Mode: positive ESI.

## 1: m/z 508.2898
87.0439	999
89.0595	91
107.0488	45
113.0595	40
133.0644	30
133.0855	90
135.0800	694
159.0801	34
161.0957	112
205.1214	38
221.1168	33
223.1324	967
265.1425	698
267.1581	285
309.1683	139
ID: Likely formula C27H38O8 ([M+NH4]+, ion C27H42NO8+). Observed at 265 s.
Peak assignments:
  m/z 309.1683 C17H25O5+
  m/z 267.1581 C15H23O4+
  m/z 265.1425 C15H21O4+
  m/z 223.1324 C13H19O3+
  m/z 161.0957 C11H13O+
  m/z 135.0800 C9H11O+
  m/z 107.0488 C7H7O+
  m/z 87.0439 C4H7O2+

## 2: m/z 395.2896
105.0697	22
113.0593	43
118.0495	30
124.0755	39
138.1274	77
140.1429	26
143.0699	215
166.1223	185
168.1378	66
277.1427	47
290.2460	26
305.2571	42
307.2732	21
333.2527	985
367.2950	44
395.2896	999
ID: Ion formula probably C22H39N2O4+. Observed at 251 s.
Peak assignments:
  m/z 395.2896 precursor
  m/z 367.2950 C21H39N2O3+
  m/z 333.2527 C20H33N2O2+
  m/z 305.2571 C19H33N2O+
  m/z 168.1378 C10H18NO+
  m/z 166.1223 C10H16NO+
  m/z 143.0699 C7H11O3+
  m/z 138.1274 C9H16N+
  m/z 113.0593 C6H9O2+

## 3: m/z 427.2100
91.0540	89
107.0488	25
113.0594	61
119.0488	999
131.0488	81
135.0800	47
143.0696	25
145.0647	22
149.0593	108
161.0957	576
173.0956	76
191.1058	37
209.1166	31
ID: Likely formula C25H30O6 ([M+H]+, ion C25H31O6+). Observed at 264 s.
Peak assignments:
  m/z 173.0956 C12H13O+
  m/z 161.0957 C11H13O+
  m/z 149.0593 C9H9O2+
  m/z 135.0800 C9H11O+
  m/z 131.0488 C9H7O+
  m/z 119.0488 C8H7O+
  m/z 113.0594 C6H9O2+
  m/z 91.0540 C7H7+

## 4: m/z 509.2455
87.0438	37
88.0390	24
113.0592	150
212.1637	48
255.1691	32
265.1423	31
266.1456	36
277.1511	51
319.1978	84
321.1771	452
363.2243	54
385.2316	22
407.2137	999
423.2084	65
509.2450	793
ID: Likely formula C23H38N2O9 ([M+Na]+, ion C23H38N2NaO9+). Observed at 266 s.
Peak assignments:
  m/z 509.2450 precursor
  m/z 423.2084 C19H32N2NaO7+
  m/z 407.2137 C19H32N2NaO6+
  m/z 363.2243 C18H32N2NaO4+
  m/z 321.1771 C15H26N2NaO4+
  m/z 319.1978 C16H28N2NaO3+
  m/z 277.1511 C13H22N2NaO3+
  m/z 212.1637 C12H22NO2+
  m/z 113.0592 C6H9O2+

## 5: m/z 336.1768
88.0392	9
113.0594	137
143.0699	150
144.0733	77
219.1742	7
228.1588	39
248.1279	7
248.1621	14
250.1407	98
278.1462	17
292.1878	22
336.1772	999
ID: Ion formula probably C16H27NNaO5+. Observed at 253 s.
Peak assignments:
  m/z 336.1772 precursor
  m/z 292.1878 C15H27NNaO3+
  m/z 250.1407 C12H21NNaO3+
  m/z 248.1621 C13H23NNaO2+
  m/z 248.1279 C14H18NO3+
  m/z 228.1588 C12H22NO3+
  m/z 219.1742 C15H23O+
  m/z 143.0699 C7H11O3+
  m/z 113.0594 C6H9O2+
  m/z 88.0392 C3H6NO2+

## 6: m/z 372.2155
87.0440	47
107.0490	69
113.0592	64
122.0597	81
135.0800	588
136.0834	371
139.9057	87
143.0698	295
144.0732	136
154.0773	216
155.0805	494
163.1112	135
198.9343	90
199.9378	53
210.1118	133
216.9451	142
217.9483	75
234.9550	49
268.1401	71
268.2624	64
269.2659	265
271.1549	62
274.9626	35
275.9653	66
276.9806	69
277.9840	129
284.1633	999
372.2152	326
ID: Ion formula probably C22H30NO4+. Observed at 268 s.
Peak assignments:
  m/z 372.2152 precursor
  m/z 284.1633 C18H22NO2+
  m/z 210.1118 C11H16NO3+
  m/z 163.1112 C11H15O+
  m/z 154.0773 C12H10+•
  m/z 143.0698 C7H11O3+
  m/z 135.0800 C9H11O+
  m/z 122.0597 C7H8NO+
  m/z 113.0592 C6H9O2+
  m/z 107.0490 C7H7O+
  m/z 87.0440 C4H7O2+

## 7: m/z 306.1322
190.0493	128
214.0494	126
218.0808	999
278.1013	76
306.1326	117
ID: Tentative formulas, best first: C16H20NO5+ (83% of fragment height). If C16H20NO5+: fragments: 278.1013 C14H16NO5+, 218.0808 C12H12NO3+, 190.0493 C10H8NO3+. Observed at 251 s.

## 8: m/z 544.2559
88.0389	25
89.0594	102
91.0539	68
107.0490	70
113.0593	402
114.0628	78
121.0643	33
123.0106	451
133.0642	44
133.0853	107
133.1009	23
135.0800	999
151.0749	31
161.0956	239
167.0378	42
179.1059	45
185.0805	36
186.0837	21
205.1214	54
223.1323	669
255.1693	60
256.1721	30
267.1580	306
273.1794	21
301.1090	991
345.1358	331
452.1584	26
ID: Tentative formulas, best first: C26H42NO9S+ (92% of fragment height). If C26H42NO9S+: fragment formulas: 345.1358 C16H25O6S+, 301.1090 C14H21O5S+, 267.1580 C15H23O4+, 223.1323 C13H19O3+, 205.1214 C13H17O2+, 179.1059 C11H15O2+, 167.0378 C5H11O4S+, 161.0956 C11H13O+, 135.0800 C9H11O+, 133.0853 C6H13O3+, 133.0642 C9H9O+, 123.0106 C3H7O3S+, 113.0593 C6H9O2+, 107.0490 C7H7O+, 91.0539 C7H7+, 89.0594 C4H9O2+. Observed at 262 s.

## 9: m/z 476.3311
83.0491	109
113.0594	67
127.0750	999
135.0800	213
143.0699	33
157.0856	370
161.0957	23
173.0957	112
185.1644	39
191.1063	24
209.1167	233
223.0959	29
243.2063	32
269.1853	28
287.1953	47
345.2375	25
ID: Low-mass fragments fit 157.0856 C8H13O3+, 135.0800 C9H11O+, 127.0750 C7H11O2+, 113.0594 C6H9O2+, 83.0491 C5H7O+. Tentative formulas, best first: C23H46N3O7+ (93% of fragment height). Observed at 250 s.

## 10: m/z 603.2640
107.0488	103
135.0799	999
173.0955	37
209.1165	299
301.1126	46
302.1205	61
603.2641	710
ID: Tentative formulas, best first: C28H43O14+ (100% of fragment height). Top candidate: [M+H]+ of C28H42O14. If C28H43O14+: fragments: 301.1126 C10H21O10+, 209.1165 C12H17O3+, 135.0799 C9H11O+, 107.0488 C7H7O+. Observed at 259 s.

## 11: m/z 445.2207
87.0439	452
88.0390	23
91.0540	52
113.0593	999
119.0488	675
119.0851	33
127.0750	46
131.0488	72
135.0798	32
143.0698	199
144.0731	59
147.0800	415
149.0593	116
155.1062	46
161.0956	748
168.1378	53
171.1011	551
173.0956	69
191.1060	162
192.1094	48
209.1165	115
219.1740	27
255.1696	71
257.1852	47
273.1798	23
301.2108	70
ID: Likely formula C25H32O7 ([M+H]+, ion C25H33O7+). Observed at 264 s.
Peak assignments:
  m/z 209.1165 C12H17O3+
  m/z 191.1060 C12H15O2+
  m/z 173.0956 C12H13O+
  m/z 171.1011 C9H15O3+
  m/z 161.0956 C11H13O+
  m/z 155.1062 C9H15O2+
  m/z 149.0593 C9H9O2+
  m/z 147.0800 C10H11O+
  m/z 143.0698 C7H11O3+
  m/z 131.0488 C9H7O+
  m/z 127.0750 C7H11O2+
  m/z 119.0488 C8H7O+
  m/z 113.0593 C6H9O2+
  m/z 91.0540 C7H7+
  m/z 87.0439 C4H7O2+

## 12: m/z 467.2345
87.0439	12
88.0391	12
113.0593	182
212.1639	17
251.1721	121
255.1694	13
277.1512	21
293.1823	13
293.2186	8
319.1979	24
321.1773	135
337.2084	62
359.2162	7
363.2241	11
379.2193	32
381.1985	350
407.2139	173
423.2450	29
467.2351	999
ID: Likely formula C21H36N2O8 ([M+Na]+, ion C21H36N2NaO8+). Class: Carboxylic acids and derivatives. Observed at 261 s.
Peak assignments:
  m/z 467.2351 precursor
  m/z 423.2450 C20H36N2NaO6+
  m/z 407.2139 C19H32N2NaO6+
  m/z 381.1985 C17H30N2NaO6+
  m/z 379.2193 C18H32N2NaO5+
  m/z 337.2084 C16H30N2NaO4+
  m/z 321.1773 C15H26N2NaO4+
  m/z 319.1979 C16H28N2NaO3+
  m/z 277.1512 C13H22N2NaO3+
  m/z 251.1721 C12H24N2NaO2+
  m/z 212.1639 C12H22NO2+
  m/z 113.0593 C6H9O2+

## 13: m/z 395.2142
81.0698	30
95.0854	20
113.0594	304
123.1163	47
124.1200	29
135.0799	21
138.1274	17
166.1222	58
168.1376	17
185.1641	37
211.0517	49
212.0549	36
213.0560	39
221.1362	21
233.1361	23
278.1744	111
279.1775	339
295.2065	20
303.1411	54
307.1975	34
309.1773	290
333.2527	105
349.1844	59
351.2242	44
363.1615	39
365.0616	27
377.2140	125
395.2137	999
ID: Mass differences fit CO2 to 351.2242. Low-mass fragments fit 166.1222 C10H16NO+, 135.0799 C9H11O+, 123.1163 C9H15+, 113.0594 C6H9O2+, 95.0854 C7H11+, 81.0698 C6H9+. Observed at 256 s.

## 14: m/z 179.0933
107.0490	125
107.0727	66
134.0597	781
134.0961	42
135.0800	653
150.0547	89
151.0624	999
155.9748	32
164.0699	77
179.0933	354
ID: Mass differences fit C2H4 to 151.0624. Low-mass fragments fit 135.0800 C9H11O+, 107.0490 C7H7O+. Observed at 257 s.

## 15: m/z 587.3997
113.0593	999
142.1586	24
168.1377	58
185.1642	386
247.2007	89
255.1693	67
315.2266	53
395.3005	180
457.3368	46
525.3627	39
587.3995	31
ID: Likely formula C29H54N4O8 ([M+H]+, ion C29H55N4O8+). Observed at 258 s.
Peak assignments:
  m/z 587.3995 precursor
  m/z 457.3368 C23H45N4O5+
  m/z 315.2266 C16H31N2O4+
  m/z 255.1693 C13H23N2O3+
  m/z 247.2007 C12H27N2O3+
  m/z 185.1642 C10H21N2O+
  m/z 168.1377 C10H18NO+
  m/z 113.0593 C6H9O2+

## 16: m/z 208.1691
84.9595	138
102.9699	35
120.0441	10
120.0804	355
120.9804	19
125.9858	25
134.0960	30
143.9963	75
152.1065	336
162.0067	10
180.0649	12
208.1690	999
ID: Likely formula C13H21NO ([M+H]+, ion C13H22NO+). Observed at 254 s.
Peak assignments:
  m/z 208.1690 precursor
  m/z 152.1065 C9H14NO+
  m/z 134.0960 C9H12N+
  m/z 120.0804 C8H10N+

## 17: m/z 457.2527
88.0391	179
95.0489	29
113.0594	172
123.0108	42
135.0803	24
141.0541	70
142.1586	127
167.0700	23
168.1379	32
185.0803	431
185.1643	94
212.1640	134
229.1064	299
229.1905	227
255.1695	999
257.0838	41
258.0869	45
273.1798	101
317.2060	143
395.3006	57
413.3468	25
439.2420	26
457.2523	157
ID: Ion formula probably C22H37N2O8+. Observed at 256 s.
Peak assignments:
  m/z 457.2523 precursor
  m/z 317.2060 C15H29N2O5+
  m/z 273.1798 C13H25N2O4+
  m/z 255.1695 C13H23N2O3+
  m/z 229.1905 C12H25N2O2+
  m/z 229.1064 C11H17O5+
  m/z 212.1640 C12H22NO2+
  m/z 185.1643 C10H21N2O+
  m/z 185.0803 C9H13O4+
  m/z 142.1586 C9H20N+
  m/z 141.0541 C7H9O3+
  m/z 113.0594 C6H9O2+
  m/z 88.0391 C3H6NO2+

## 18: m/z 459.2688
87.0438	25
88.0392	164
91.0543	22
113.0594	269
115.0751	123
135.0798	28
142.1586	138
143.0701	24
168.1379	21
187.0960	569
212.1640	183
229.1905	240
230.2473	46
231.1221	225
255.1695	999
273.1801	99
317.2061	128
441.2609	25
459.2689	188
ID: Likely formula C22H38N2O8 ([M+H]+, ion C22H39N2O8+). Observed at 259 s.
Peak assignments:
  m/z 459.2689 precursor
  m/z 317.2061 C15H29N2O5+
  m/z 273.1801 C13H25N2O4+
  m/z 255.1695 C13H23N2O3+
  m/z 231.1221 C11H19O5+
  m/z 230.2473 C14H32NO+
  m/z 229.1905 C12H25N2O2+
  m/z 212.1640 C12H22NO2+
  m/z 187.0960 C9H15O4+
  m/z 142.1586 C9H20N+
  m/z 115.0751 C6H11O2+
  m/z 113.0594 C6H9O2+
  m/z 88.0392 C3H6NO2+

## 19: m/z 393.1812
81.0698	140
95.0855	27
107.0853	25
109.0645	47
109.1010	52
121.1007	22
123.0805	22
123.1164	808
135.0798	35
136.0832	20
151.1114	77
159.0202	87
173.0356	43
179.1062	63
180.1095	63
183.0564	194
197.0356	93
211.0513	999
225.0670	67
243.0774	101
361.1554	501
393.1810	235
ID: Mass differences fit CH4O to 361.1554. Tentative formulas, best first: C20H26FN2O5+ (100% of fragment height). Top candidate: [M+H]+ of C20H25FN2O5. If C20H26FN2O5+: main product ions: 361.1554 C19H22FN2O4+, 243.0774 C10H12FN2O4+, 225.0670 C10H10FN2O3+, 211.0513 C9H8FN2O3+, 197.0356 C8H6FN2O3+, 183.0564 C8H8FN2O2+, 179.1062 C11H15O2+, 173.0356 C6H6FN2O3+, 159.0202 C5H4FN2O3+, 151.1114 C10H15O+, 123.1164 C9H15+, 109.1010 C8H13+, 109.0645 C7H9O+, 81.0698 C6H9+. Observed at 260 s.

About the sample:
Organism or sample type: Homo sapiens
MS platform: Q Exactive
Material: tooth powder
Clinical group: no disease reported
Extract: methanol-water (1:1)
Method: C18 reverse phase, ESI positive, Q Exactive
Data set: phase2 1000 teeth
